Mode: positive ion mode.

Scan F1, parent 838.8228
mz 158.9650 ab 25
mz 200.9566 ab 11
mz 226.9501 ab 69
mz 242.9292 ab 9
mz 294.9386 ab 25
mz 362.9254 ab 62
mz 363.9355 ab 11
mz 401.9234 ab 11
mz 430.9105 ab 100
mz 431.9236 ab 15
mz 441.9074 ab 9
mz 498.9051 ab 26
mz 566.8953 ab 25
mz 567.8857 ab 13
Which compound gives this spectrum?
Likely salt cluster ion: C9H11N2O25Na11K+. This scan alone may not settle the call. Observed at 601 s.

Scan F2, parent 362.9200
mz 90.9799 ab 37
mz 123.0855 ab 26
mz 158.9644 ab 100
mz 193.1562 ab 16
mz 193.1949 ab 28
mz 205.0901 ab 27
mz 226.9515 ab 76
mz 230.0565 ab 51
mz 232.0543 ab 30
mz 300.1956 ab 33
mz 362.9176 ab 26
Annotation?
Reads as inorganic or metal-containing ion. This scan alone may not settle the call. Observed at 592 s.

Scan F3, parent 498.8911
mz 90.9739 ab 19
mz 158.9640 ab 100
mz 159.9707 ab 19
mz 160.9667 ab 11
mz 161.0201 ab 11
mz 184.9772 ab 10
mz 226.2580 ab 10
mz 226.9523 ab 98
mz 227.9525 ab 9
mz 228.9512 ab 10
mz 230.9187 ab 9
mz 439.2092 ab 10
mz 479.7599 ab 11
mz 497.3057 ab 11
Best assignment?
Reads as inorganic or metal-containing ion. Observed at 579 s.

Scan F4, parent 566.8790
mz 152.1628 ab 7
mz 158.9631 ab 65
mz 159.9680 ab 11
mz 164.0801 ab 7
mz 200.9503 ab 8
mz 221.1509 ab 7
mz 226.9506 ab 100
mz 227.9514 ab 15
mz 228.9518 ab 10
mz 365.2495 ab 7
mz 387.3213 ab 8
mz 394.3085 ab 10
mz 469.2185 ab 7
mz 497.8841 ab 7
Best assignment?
Reads as inorganic or metal-containing ion. This scan alone may not settle the call. Observed at 583 s.

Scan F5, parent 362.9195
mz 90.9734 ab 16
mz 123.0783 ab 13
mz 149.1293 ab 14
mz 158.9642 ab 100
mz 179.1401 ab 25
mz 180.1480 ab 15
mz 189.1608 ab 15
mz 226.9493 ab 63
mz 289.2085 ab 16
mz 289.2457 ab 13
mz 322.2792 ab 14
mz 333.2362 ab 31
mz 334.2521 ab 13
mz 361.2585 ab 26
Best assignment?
Reads as inorganic or metal-containing ion. This scan alone may not settle the call. Observed at 562 s.

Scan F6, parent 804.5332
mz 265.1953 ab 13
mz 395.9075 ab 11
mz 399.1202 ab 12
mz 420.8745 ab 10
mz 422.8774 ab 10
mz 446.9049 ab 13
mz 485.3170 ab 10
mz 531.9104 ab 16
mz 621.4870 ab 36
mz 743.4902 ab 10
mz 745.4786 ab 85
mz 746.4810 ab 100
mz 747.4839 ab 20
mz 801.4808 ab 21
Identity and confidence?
Best ion formula, uncertain: C44H80KNO7P+. This ion alone may not settle the call. Observed at 545 s.
Peak formulas, by exact mass: 485.3170 = C25H51KO4P+ | 746.4810 = C41H74KNO6P+ (C3H6O lost)

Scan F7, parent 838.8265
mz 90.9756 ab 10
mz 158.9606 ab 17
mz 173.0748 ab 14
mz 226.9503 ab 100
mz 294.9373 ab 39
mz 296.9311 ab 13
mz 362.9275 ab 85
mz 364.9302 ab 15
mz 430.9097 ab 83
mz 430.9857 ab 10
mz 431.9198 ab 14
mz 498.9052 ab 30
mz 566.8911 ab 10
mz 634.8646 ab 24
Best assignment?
Likely salt cluster ion: C9H8O17F12P2Na7+. This scan alone may not settle the call. Observed at 734 s.

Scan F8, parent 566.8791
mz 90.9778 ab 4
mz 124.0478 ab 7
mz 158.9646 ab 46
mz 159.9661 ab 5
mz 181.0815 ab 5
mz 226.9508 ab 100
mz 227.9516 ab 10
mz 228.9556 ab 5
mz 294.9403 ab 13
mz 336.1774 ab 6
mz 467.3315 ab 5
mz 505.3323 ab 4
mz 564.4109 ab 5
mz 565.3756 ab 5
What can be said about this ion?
Reads as inorganic or metal-containing ion. Observed at 617 s.

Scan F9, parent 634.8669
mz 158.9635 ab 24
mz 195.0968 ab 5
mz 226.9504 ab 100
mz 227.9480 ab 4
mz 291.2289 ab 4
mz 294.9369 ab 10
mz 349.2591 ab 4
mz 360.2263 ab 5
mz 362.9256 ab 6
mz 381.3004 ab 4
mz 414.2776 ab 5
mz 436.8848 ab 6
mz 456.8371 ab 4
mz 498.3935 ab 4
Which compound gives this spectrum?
Reads as inorganic or metal-containing ion. This scan alone may not settle the call. Observed at 588 s.

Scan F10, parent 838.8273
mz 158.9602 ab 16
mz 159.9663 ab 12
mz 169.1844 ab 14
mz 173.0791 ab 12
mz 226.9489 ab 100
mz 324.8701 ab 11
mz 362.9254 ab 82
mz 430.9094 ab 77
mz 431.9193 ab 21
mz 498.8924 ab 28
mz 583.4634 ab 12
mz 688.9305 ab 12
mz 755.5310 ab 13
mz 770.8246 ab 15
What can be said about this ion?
Likely salt cluster ion: C9H8O17F12P2Na7+. This scan alone may not settle the call. Observed at 764 s.

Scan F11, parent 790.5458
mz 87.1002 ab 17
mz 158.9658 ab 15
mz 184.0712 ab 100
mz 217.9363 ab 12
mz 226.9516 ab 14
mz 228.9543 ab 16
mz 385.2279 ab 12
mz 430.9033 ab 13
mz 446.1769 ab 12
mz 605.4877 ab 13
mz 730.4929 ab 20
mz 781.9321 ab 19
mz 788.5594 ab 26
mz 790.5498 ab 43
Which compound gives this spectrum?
Best ion formula, uncertain: C43H78NNaO8P+. This ion alone may not settle the call. Observed at 515 s.

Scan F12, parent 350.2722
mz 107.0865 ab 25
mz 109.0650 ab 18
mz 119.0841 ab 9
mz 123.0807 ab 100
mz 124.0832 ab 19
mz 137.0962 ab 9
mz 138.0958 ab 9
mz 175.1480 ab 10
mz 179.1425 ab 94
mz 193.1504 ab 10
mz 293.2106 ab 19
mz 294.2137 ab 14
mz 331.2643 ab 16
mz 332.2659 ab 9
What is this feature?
Best ion formula, uncertain: C21H36NO3+. Observed at 479 s.
Peak formulas, by exact mass: 107.0865 = C8H11+ | 109.0650 = C7H9O+ | 119.0841 = C9H11+ | 123.0807 = C8H11O+ | 137.0962 = C9H13O+ | 175.1480 = C13H19+ (C8H17NO3 lost) | 179.1425 = C12H19O+ (C9H17NO2 lost) | 293.2106 = C18H29O3+ (C3H7N lost)

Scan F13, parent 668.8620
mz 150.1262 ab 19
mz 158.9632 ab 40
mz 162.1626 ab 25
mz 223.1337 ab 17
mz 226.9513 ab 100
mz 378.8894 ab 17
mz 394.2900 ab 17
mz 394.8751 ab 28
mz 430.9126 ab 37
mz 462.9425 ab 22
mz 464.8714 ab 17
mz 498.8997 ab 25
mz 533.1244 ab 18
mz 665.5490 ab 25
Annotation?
Reads as inorganic or metal-containing ion. This scan alone may not settle the call. Observed at 755 s.

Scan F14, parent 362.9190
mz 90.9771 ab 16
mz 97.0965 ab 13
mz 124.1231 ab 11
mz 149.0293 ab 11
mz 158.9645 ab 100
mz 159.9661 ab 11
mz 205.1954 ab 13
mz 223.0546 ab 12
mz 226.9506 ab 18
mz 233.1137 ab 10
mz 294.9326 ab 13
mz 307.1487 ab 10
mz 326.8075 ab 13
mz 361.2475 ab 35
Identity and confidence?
Reads as inorganic or metal-containing ion. This scan alone may not settle the call. Observed at 529 s.

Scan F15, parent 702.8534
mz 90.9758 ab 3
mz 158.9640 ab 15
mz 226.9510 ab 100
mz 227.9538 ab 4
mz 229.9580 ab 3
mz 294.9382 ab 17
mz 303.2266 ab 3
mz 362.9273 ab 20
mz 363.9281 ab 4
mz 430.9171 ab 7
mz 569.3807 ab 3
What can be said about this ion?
Likely salt cluster ion: C7H14O21P2Na9+. Observed at 691 s.

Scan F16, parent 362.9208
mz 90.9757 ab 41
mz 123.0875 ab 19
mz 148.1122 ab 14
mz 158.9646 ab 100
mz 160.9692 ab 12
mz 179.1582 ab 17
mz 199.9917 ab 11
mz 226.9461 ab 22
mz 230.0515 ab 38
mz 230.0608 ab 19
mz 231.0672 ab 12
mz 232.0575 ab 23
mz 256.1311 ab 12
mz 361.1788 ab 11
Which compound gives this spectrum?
Reads as inorganic or metal-containing ion. This scan alone may not settle the call. Observed at 662 s.

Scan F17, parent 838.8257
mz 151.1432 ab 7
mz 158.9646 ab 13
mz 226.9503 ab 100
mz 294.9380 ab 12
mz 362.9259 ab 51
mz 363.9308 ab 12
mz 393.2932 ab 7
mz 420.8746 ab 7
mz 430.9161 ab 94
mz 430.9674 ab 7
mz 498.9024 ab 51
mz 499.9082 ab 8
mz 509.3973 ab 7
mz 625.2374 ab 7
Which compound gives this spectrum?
Likely salt cluster ion: C9H8O17F12P2Na7+. This scan alone may not settle the call. Observed at 665 s.

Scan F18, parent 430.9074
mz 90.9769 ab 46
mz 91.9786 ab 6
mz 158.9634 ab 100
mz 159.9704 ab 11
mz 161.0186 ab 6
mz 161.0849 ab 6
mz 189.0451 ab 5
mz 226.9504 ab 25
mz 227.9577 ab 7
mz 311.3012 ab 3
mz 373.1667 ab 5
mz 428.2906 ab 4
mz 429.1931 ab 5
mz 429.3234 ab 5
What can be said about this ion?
Reads as inorganic or metal-containing ion. Observed at 679 s.

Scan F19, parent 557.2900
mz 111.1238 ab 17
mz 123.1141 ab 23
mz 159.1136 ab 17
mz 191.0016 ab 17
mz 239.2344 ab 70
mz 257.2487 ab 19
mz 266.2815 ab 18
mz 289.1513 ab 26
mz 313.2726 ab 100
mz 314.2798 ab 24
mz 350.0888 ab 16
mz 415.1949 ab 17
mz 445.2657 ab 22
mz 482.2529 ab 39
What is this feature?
Best ion formula, uncertain: C28H46O9P+. This ion alone may not settle the call. Observed at 381 s.

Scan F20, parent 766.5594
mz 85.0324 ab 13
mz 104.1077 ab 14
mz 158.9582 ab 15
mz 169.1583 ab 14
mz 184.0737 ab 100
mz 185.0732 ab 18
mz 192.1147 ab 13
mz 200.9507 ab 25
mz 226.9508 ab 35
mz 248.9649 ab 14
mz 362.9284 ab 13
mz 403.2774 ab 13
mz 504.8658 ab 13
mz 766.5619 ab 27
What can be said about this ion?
Best ion formula, uncertain: C40H81NO10P+. This scan alone may not settle the call. Observed at 515 s.

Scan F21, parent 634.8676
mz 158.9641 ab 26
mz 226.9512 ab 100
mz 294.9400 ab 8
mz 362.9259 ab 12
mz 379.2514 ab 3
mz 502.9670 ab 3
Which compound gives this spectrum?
Reads as inorganic or metal-containing ion. Observed at 724 s.

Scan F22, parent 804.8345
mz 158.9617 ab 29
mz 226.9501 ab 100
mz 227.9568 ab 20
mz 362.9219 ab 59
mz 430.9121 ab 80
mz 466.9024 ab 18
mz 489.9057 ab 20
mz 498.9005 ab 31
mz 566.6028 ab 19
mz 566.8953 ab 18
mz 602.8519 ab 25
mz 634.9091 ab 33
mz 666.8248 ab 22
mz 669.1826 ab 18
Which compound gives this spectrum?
Likely salt cluster ion: C11H9O19F6Na9K+. This scan alone may not settle the call. Observed at 792 s.

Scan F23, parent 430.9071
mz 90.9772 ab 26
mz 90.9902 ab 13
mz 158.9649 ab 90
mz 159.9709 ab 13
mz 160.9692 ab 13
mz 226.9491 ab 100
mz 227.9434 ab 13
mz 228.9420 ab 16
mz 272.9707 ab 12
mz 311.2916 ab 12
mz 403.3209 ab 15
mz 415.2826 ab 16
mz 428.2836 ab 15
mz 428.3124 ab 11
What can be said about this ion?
Reads as inorganic or metal-containing ion. Observed at 614 s.

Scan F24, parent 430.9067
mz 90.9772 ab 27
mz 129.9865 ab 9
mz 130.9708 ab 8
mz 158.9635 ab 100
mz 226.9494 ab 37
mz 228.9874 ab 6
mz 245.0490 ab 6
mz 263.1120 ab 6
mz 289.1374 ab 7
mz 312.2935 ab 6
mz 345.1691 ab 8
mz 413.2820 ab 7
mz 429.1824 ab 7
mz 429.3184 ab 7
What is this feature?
Reads as inorganic or metal-containing ion. Observed at 646 s.

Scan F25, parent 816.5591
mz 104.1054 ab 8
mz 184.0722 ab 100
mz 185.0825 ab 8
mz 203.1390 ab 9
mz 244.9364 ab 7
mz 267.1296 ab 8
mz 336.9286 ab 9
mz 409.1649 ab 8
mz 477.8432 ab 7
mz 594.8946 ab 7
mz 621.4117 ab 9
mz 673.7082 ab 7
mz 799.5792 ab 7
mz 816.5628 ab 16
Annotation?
Best ion formula, uncertain: C47H79NO8P+. Observed at 462 s.
Peak formulas, by exact mass: 104.1054 = C5H14NO+ | 184.0722 = C5H15NO4P+ | 185.0825 = C9H13O4+ | 816.5628 = C47H79NO8P+ precursor

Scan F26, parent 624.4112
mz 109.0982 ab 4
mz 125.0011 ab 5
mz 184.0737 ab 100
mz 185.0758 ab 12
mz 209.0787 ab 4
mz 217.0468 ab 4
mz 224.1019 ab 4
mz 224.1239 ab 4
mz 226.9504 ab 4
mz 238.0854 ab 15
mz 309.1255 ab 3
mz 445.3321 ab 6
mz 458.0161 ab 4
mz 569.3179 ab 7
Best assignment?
A weak lead: LPC 26:6, C34H58NO7P, [M+H]+. This scan alone may not settle the call. Observed at 419 s.
Peak formulas, by exact mass: 125.0011 = C2H6O4P+ | 445.3321 = C28H45O4+ (C6H14NO3P lost)

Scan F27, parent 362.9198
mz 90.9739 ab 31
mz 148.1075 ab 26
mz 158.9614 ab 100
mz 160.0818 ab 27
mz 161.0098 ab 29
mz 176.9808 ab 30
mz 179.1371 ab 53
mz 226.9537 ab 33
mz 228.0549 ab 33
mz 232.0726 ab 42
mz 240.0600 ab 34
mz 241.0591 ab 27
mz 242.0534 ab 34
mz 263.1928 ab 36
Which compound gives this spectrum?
Reads as inorganic or metal-containing ion. This scan alone may not settle the call. Observed at 628 s.

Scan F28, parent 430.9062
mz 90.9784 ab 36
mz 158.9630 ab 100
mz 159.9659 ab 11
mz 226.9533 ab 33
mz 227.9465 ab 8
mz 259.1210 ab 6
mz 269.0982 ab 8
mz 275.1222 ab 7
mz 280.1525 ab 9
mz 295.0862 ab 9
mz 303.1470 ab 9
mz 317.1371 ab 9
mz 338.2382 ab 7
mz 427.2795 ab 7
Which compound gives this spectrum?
Reads as inorganic or metal-containing ion. Observed at 579 s.

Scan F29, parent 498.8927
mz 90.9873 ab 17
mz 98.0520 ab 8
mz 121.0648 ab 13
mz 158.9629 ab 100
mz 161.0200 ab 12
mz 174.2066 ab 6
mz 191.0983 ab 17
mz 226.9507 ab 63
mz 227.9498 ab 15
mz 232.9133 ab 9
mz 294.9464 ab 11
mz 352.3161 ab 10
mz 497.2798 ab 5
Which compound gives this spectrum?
Reads as inorganic or metal-containing ion. This scan alone may not settle the call. Observed at 543 s.

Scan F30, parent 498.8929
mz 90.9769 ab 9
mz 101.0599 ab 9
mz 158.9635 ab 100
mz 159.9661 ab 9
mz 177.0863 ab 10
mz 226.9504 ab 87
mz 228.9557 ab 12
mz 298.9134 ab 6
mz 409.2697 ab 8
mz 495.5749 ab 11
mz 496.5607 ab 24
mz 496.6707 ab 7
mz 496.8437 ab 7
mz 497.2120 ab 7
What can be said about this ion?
Reads as inorganic or metal-containing ion. Observed at 634 s.

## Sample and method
Sample origin: Acropora yongei
Mass spectrometer: maXis
Material: coral tissue extract
Method: C18 UPLC, positive ESI, maXis Q-TOF
Extract: 70% methanol
Dataset: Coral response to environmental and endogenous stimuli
Keywords: coral, bleaching, growth, ontogeny
